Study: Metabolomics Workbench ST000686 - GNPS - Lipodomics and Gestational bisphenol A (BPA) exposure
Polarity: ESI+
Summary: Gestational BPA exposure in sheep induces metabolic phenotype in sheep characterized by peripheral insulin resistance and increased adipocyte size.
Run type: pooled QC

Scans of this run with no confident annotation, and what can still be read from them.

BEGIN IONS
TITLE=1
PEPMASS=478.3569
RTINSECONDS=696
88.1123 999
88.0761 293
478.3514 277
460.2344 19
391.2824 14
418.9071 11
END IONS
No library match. Candidate ion formulas, none certain: C25H52NO5S+, score 0.42; C28H48NO5+, score 0.23. Fragments with one fitting formula: 88.1123 C5H14N+, 88.0761 C4H10NO+.

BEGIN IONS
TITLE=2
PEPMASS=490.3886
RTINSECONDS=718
100.1124 999 C6H14N+
490.3857 899 C30H52NO4+ (precursor)
430.0932 379
342.0214 265
391.2813 89 C24H39O4+ (loss of C6H13N)
83.0856 84 C6H11+
386.9534 81
472.8448 71
430.8179 68
370.8511 63
55.0573 55
473.3221 54
432.1444 51
431.0772 51
223.0570 46
88.1114 44 C5H14N+
430.9966 34
341.0116 30
END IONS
Best ion formula, uncertain: C30H52NO4+. A better scan would help confirm this.

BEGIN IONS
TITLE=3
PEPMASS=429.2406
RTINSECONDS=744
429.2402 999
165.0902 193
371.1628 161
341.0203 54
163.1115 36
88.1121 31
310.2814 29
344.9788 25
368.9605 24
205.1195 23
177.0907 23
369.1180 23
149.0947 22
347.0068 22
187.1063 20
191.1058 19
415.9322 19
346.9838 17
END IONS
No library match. No confident formula. Fragments with one fitting formula: 88.1121 C5H14N+.
